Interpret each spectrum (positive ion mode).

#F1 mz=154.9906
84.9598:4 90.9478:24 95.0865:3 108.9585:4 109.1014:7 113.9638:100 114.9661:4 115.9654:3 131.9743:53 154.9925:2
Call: Reads as inorganic or metal-containing ion. Estimated probability 0.80. It comes off at 160 s.

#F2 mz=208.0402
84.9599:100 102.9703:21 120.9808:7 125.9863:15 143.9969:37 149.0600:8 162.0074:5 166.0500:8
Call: Probably not a sample metabolite as such: calcium adduct ion, CaC7H10N3O2+. Estimated probability 0.80. It comes off at 160 s.

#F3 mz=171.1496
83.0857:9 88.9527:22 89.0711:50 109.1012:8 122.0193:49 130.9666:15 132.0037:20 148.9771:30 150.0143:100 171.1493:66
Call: Ion formula probably C9H19N2O+. The call may need more than this one scan. Some main peaks are unassigned, so the spectrum may be mixed. It comes off at 162 s.

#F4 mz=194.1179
107.0492:4[C7H7O+ (C4H9NO lost)] 113.9638:13 131.9743:7 135.0441:54[C8H7O2+ (C3H9N lost)] 136.0476:5 150.0549:8[C8H8NO2+ (C3H8 lost)] 154.1228:4 177.1637:3 178.0499:11 194.1177:100[precursor]
Call: Ion C11H16NO2+, likely [M+H]+ of C11H15NO2; structure open. Estimated probability 0.72. It comes off at 163 s.

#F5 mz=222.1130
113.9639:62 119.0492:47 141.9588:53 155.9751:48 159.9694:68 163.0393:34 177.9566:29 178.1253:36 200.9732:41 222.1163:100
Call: Precursor loses C3H9N to 163.0393. It comes off at 163 s.

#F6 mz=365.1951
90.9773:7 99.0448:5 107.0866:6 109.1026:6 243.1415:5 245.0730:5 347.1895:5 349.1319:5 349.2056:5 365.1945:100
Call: Ion formula probably C20H29O6+. This scan alone may not settle the call. It comes off at 165 s.

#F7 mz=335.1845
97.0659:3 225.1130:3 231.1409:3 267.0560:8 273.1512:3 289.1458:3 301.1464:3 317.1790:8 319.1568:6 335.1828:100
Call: Ion formula probably C17H28NaO5+. Another ion of the same compound would help confirm this. It comes off at 165 s.

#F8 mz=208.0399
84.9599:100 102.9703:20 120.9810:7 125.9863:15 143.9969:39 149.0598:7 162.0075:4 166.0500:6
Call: Probably not a sample metabolite as such: calcium adduct ion, CaC7H10N3O2+. Estimated probability 0.80. It comes off at 167 s.

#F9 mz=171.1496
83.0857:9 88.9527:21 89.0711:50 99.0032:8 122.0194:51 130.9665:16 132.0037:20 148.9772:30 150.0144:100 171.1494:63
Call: Ion formula probably C9H19N2O+. The call may need more than this one scan. Some main peaks are unassigned, so the spectrum may be mixed. It comes off at 168 s.

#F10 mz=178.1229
91.0543:18[C7H7+ (C4H9NO lost)] 97.9914:6 116.0020:6 119.0493:49[C8H7O+ (C3H9N lost)] 119.0856:17[C9H11+ (C2H5NO lost)] 121.0649:10[C8H9O+ (C3H7N lost)] 133.0649:5[C9H9O+ (C2H7N lost)] 150.0551:23 161.0962:37[C11H13O+ (NH3 lost)] 178.1228:100[precursor]
Call: Ion formula probably C11H16NO+. Estimated probability 0.86. It comes off at 168 s.

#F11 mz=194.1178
107.0492:5[C7H7O+ (C4H9NO lost)] 113.9638:14 131.9745:7 135.0441:52[C8H7O2+ (C3H9N lost)] 136.0475:6 149.9615:2 150.0550:8[C8H8NO2+ (C3H8 lost)] 174.0908:7 178.0500:13 194.1177:100[precursor]
Call: Ion C11H16NO2+, likely [M+H]+ of C11H15NO2; structure open. Estimated probability 0.72. It comes off at 169 s.

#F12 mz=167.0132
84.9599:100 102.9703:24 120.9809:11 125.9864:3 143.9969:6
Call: Reads as inorganic or metal-containing ion. Estimated probability 0.80. It comes off at 169 s.

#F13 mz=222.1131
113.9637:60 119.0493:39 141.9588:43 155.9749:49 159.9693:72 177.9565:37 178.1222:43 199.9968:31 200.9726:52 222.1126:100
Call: The ion is C12H16NO3+. This scan alone may not settle the call. Some main peaks are unassigned, so the spectrum may be mixed. It comes off at 170 s.

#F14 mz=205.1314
166.0502:5 178.1204:74[C9H17NNaO+ (HCN lost)] 179.1238:8 196.1305:2 205.1314:100[precursor]
Call: Ion formula probably C10H18N2NaO+. Estimated probability 0.84. It comes off at 172 s.

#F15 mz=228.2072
116.0720:5 156.1385:100[C9H18NO+ (C3H8N2 lost)] 157.1416:11 183.1493:87[C10H19N2O+ (C2H7N lost)] 184.1530:13
Call: Ion formula probably C12H26N3O+. This scan alone may not settle the call. Estimated probability 0.84. It comes off at 172 s.

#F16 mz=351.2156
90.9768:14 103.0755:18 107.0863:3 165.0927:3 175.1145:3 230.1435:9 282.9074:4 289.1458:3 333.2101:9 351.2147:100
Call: Ion formula probably C20H31O5+. This scan alone may not settle the call. It comes off at 174 s.

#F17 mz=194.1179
93.0699:2[C7H9+] 107.0493:5[C7H7O+ (C4H9NO lost)] 113.9638:15 131.9745:7 135.0441:56[C8H7O2+ (C3H9N lost)] 136.0477:6 149.9615:2 150.0551:10[C8H8NO2+ (C3H8 lost)] 178.0499:13 194.1177:100[precursor]
Call: Ion C11H16NO2+, likely [M+H]+ of C11H15NO2; structure open. Estimated probability 0.73. It comes off at 174 s.

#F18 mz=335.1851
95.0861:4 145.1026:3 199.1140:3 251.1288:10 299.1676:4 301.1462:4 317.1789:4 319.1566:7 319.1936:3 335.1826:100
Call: By mass alone: 95.0861 C7H11+. It comes off at 174 s.

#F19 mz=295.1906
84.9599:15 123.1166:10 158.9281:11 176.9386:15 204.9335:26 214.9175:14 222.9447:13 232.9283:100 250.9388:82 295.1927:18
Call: Ion formula probably C17H27O4+. Another ion of the same compound would help confirm this. Some main peaks are unassigned, so the spectrum may be mixed. It comes off at 175 s.

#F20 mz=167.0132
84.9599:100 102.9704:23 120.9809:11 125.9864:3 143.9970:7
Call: Reads as inorganic or metal-containing ion. Estimated probability 0.80. It comes off at 175 s.

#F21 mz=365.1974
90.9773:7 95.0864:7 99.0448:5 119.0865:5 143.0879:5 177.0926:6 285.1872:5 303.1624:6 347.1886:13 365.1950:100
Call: The ion is C20H29O6+. This scan alone may not settle the call. It comes off at 175 s.

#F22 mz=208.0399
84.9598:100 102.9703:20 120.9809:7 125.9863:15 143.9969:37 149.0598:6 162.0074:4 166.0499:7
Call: Probably not a sample metabolite as such: calcium adduct ion, CaC7H10N3O2+. Estimated probability 0.80. It comes off at 177 s.

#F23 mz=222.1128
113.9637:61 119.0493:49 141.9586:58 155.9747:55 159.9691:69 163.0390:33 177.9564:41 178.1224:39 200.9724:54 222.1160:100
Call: Precursor loses CO2 to 178.1224, C3H9N to 163.0390. It comes off at 177 s.

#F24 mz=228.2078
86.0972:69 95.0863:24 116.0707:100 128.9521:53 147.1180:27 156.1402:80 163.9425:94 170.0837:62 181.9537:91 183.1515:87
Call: Ion formula probably C12H26N3O+. This scan alone may not settle the call. It comes off at 177 s.

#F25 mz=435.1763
75.0444:46[C3H7O2+] 89.0603:11[C4H9O2+] 93.0547:100[C3H9O3+] 132.0443:78[C8H6NO+] 133.0871:10[C6H13O3+] 149.0234:50[C8H5O3+] 150.0562:16[C8H8NO2+] 167.0721:11[C12H9N+•] 177.0561:10 193.0878:11[C14H11N+•]
Call: Ion C21H27N2O8+, likely [M+H]+ of C21H26N2O8; structure open. Estimated probability 0.80. It comes off at 178 s.
Ranked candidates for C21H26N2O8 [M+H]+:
20% O=C(Nc1ccc(Cc2ccc(NC(=O)OCC(O)CO)cc2)cc1)OCC(O)CO (in silico)
3% O=C(Nc1ccc(Cc2ccc(NC(=O)OC(CO)CO)cc2)cc1)OC(CO)CO
77% none of these

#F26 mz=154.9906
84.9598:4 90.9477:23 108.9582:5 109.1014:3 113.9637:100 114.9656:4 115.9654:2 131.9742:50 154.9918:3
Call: Reads as inorganic or metal-containing ion. Estimated probability 0.80. It comes off at 179 s.

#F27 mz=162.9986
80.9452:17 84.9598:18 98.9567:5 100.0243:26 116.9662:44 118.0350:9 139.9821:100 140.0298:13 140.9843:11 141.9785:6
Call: Reads as inorganic or metal-containing ion. This scan alone may not settle the call. Estimated probability 0.78. It comes off at 179 s.

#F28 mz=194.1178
107.0491:4[C7H7O+ (C4H9NO lost)] 109.9587:2 113.9637:15 131.9744:8 135.0441:54[C8H7O2+ (C3H9N lost)] 136.0475:5 149.9616:3 150.0550:8[C8H8NO2+ (C3H8 lost)] 178.0499:11 194.1176:100[precursor]
Call: Ion C11H16NO2+, likely [M+H]+ of C11H15NO2; structure open. Estimated probability 0.73. It comes off at 180 s.

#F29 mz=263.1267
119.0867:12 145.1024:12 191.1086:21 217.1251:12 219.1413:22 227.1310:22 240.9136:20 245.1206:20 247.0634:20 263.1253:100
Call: By mass alone: 119.0867 C9H11+. It comes off at 180 s.

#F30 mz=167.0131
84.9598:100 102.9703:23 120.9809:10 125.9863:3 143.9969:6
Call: Probably not a sample metabolite as such: calcium adduct ion, CaC5H7N2O2+. Estimated probability 0.89. It comes off at 181 s.

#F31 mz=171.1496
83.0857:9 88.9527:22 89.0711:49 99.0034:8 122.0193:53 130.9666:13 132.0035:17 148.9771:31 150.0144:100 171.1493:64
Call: Ion formula probably C9H19N2O+. The call may need more than this one scan. Some main peaks are unassigned, so the spectrum may be mixed. It comes off at 182 s.

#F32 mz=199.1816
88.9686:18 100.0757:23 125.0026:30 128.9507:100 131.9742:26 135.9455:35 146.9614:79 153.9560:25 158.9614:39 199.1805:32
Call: Ion formula probably C11H23N2O+. The call may need more than this one scan. Some main peaks are unassigned, so the spectrum may be mixed. It comes off at 182 s.

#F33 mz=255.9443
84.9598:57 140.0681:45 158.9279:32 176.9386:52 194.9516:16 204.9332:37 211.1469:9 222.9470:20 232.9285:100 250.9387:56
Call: Reads as inorganic or metal-containing ion. Estimated probability 0.80. It comes off at 182 s.

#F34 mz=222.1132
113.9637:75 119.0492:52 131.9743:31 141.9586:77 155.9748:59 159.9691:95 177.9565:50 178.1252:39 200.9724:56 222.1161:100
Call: Unassigned. It comes off at 183 s.

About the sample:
Organism or sample type: Zea mays
Acquired on: Q-Exactive
Preparation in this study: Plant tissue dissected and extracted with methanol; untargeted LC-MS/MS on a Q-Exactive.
Treatment: untreated control
Material: corn plant tissue
Extract: methanol
Data set: Corn-Bacillus Interaction V
Tags: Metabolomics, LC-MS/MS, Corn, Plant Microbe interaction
